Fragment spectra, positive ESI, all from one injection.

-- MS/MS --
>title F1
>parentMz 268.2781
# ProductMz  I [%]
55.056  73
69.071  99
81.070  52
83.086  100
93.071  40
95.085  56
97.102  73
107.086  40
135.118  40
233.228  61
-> By mass alone: 69.071 C5H9+. No formula scored well. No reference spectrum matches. Retention time: 8.6 min.

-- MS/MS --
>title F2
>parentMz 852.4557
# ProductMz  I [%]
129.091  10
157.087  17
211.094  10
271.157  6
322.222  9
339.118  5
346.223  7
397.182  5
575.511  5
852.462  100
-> No formula scored well. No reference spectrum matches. Retention time: 8.1 min.

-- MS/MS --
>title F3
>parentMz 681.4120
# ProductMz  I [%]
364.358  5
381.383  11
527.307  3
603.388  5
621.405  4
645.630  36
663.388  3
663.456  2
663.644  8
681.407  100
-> Composition C42H58NaO6+; not identified further. This ion alone may not settle the call. Retention time: 8.0 min.

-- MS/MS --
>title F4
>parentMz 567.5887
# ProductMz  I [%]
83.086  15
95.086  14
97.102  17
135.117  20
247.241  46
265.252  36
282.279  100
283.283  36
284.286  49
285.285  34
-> By mass alone: 97.102 C7H13+, 95.086 C7H11+, 83.086 C6H11+. No formula scored well. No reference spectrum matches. Retention time: 8.8 min.

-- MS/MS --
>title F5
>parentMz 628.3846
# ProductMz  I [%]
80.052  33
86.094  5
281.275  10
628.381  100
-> Tentative composition C31H59KNO9+. This ion alone may not settle the call. Retention time: 7.8 min.

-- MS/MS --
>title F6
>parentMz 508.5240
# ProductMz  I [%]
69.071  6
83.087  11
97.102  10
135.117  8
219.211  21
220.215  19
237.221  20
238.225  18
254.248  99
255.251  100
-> By mass alone: 135.117 C10H15+, 97.102 C7H13+, 83.087 C6H11+, 69.071 C5H9+. No formula scored well. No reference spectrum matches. Retention time: 8.1 min.

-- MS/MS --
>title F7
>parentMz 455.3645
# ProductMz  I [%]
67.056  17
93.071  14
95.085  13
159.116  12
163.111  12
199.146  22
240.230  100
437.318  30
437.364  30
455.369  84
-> By mass alone: 93.071 C7H9+, 67.056 C5H7+. No formula scored well. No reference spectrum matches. Retention time: 8.1 min.

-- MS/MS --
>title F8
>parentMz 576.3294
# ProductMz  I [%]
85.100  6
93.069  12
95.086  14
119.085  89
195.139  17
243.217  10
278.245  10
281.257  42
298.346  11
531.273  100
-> Mass differences fit C2H7N to 531.273. By mass alone: 95.086 C7H11+, 85.100 C6H13+. No formula scored well. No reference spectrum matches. Retention time: 8.0 min.

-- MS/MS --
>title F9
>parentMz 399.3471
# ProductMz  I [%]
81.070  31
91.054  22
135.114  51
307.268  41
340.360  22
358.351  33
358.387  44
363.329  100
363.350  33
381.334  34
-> Tentative composition C24H47O4+. Retention time: 7.8 min.

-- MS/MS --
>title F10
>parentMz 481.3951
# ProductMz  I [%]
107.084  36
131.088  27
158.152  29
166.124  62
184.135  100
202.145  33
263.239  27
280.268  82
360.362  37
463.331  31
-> Tentative composition C28H53N2O4+. This scan alone may not settle the call. Confidence 0.85. Retention time: 7.7 min.
Peaks:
- 107.084 = C8H11+
- 166.124 = C10H16NO+
- 184.135 = C10H18NO2+
- 202.145 = C10H20NO3+
- 263.239 = C18H31O+
- 360.362 = C25H46N+

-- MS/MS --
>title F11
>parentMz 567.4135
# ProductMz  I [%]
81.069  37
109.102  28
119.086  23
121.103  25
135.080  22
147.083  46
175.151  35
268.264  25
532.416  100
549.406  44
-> Mass differences fit H2O to 549.406. By mass alone: 121.103 C9H13+, 119.086 C9H11+, 109.102 C8H13+. No formula scored well. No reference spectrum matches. Retention time: 8.6 min.

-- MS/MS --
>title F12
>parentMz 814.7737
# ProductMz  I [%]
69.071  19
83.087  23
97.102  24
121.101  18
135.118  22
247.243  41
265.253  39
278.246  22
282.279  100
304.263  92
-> By mass alone: 135.118 C10H15+, 97.102 C7H13+. No formula scored well. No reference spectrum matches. Retention time: 8.8 min.

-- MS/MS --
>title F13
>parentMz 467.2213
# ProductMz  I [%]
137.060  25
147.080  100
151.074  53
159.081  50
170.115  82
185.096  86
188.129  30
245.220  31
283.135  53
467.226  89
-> No formula scored well. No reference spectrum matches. Retention time: 7.8 min.

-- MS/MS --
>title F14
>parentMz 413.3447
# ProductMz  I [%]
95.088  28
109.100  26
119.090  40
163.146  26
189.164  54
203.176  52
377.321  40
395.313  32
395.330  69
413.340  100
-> Tentative composition C28H45O2+. Retention time: 8.3 min.

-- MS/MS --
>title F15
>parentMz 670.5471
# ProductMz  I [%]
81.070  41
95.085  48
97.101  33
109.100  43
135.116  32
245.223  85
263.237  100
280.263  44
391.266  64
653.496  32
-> By mass alone: 97.101 C7H13+, 81.070 C6H9+. No formula scored well. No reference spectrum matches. Retention time: 8.4 min.

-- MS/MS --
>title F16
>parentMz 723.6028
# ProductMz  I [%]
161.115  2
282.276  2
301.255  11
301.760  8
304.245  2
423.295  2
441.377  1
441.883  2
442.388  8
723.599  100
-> Tentative composition C44H80N2NaO4+. This ion alone may not settle the call. Confidence 0.60. Retention time: 8.8 min.
Peaks:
- 301.255 = C21H33O+
- 423.295 = C25H40N2NaO2+
- 442.388 = C26H52NO4+
- 723.599 = C44H80N2NaO4+ (precursor)

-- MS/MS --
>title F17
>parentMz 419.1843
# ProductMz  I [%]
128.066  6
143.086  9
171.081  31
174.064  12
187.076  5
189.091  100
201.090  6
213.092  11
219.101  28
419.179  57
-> By mass alone: 143.086 C11H11+. Ranked ion formulas (unconfirmed): C18H31N2O7S+ (score 0.12, explains 95%). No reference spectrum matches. Retention time: 8.0 min.

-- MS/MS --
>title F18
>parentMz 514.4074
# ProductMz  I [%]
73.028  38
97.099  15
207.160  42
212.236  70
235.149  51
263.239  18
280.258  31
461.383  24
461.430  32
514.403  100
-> By mass alone: 73.028 C3H5O2+. No formula scored well. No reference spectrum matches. Retention time: 8.4 min.

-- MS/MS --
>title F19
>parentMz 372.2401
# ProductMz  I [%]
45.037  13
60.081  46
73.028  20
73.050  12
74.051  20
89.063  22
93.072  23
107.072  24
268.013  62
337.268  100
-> By mass alone: 73.028 C3H5O2+, 60.081 C3H10N+. No formula scored well. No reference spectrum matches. Retention time: 7.9 min.

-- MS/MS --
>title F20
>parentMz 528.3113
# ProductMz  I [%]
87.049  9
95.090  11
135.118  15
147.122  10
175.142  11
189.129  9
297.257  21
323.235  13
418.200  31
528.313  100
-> By mass alone: 135.118 C10H15+. No formula scored well. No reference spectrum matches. Retention time: 8.8 min.

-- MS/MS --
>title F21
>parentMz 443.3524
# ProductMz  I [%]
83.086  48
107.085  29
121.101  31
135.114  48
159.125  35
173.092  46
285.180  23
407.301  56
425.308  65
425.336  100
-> By mass alone: 121.101 C9H13+, 83.086 C6H11+. No formula scored well. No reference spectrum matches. Retention time: 8.6 min.

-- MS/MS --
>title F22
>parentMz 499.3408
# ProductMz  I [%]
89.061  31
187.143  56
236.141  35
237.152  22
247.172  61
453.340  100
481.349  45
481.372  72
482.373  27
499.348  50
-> Tentative composition C31H47O5+. Confidence 0.61. Retention time: 7.7 min.
Candidates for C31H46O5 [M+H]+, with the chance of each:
- CC1CCC2(C(=O)O)CCC3(C)C(=CCC4C5(C)CC(=O)C6OCOCC6(C)C5CCC43C)C2C1C, p=0.14
- something else, p=0.86
Peaks:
- 247.172 = C16H23O2+
- 453.340 = C30H45O3+
- 499.348 = C31H47O5+ (precursor)

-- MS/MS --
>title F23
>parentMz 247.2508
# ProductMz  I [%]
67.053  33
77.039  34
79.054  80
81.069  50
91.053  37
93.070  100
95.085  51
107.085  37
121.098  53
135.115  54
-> No formula scored well. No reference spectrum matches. Retention time: 8.8 min.

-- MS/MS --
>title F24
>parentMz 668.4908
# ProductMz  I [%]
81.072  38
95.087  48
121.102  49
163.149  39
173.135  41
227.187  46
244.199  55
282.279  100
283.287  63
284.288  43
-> By mass alone: 163.149 C12H19+, 121.102 C9H13+, 95.087 C7H11+. No formula scored well. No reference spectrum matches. Retention time: 8.8 min.

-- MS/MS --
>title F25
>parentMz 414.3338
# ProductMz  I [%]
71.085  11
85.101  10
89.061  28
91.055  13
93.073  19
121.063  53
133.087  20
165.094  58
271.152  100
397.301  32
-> By mass alone: 91.055 C7H7+, 85.101 C6H13+, 71.085 C5H11+. No formula scored well. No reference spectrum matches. Retention time: 7.7 min.

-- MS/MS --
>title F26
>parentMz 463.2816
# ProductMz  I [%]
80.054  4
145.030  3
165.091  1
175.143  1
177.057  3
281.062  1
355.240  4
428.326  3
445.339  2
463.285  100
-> Composition C28H40NaO4+; not identified further. This ion alone may not settle the call. Retention time: 8.6 min.

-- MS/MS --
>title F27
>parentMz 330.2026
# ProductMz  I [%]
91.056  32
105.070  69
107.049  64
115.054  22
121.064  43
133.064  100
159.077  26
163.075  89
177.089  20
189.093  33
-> Ranked ion formulas (unconfirmed): C15H28N3O5+ (score 0.17, explains 81%). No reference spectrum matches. Retention time: 7.9 min.

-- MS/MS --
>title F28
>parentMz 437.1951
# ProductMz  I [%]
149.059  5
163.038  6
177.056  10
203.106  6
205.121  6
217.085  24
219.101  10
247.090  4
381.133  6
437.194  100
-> Tentative composition C26H29O6+. This spectrum alone may not be enough to confirm it. Confidence 0.57. Retention time: 8.1 min.
Peaks:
- 149.059 = C9H9O2+
- 163.038 = C9H7O3+
- 177.056 = C10H9O3+
- 203.106 = C13H15O2+
- 205.121 = C13H17O2+
- 217.085 = C13H13O3+
- 219.101 = C13H15O3+
- 381.133 = C22H21O6+
- 437.194 = C26H29O6+ (precursor)

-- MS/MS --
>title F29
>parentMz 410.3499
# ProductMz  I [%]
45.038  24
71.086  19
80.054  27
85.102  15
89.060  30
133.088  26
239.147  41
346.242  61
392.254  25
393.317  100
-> Composition C21H48NO6+; not identified further. This scan alone may not settle the call. Much of the strong signal is not assigned to this ion. Retention time: 7.7 min.

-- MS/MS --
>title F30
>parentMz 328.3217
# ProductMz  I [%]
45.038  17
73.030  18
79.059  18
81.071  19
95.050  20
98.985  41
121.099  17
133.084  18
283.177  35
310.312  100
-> Composition C20H42NO2+; not identified further. Much of the strong signal is not assigned to this ion. Retention time: 7.8 min.

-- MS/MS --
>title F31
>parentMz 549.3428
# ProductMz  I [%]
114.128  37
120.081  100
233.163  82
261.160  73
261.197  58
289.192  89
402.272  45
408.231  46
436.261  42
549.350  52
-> By mass alone: 120.081 C8H10N+, 114.128 C7H16N+. Commonly read as 120.081 (phenylalanine immonium), though other structures fit. No formula scored well. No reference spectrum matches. Retention time: 7.7 min.

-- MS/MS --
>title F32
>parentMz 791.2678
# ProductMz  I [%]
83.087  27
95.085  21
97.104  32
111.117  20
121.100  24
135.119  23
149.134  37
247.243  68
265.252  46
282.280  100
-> By mass alone: 149.134 C11H17+, 111.117 C8H15+. No formula scored well. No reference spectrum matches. Retention time: 8.7 min.

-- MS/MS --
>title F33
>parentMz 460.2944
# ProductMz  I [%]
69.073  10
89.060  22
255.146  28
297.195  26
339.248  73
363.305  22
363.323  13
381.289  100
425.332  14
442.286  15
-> Mass differences fit H2O to 442.286. By mass alone: 89.060 C4H9O2+. Commonly read as 89.060 (polyethylene glycol unit), though other structures fit. No formula scored well. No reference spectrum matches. Retention time: 7.9 min.

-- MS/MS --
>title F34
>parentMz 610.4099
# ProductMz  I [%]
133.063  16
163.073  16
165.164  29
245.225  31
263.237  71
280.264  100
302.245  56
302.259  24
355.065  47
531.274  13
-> By mass alone: 165.164 C12H21+. No formula scored well. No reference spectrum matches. Retention time: 8.3 min.

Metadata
Source given for the study: unidentified soil organisms
MS platform: TripleTOF 5600
Sample: method: positive mode, TripleTOF 5600; material: soil
Dataset: Nitrogen deposition soil samples
Accession: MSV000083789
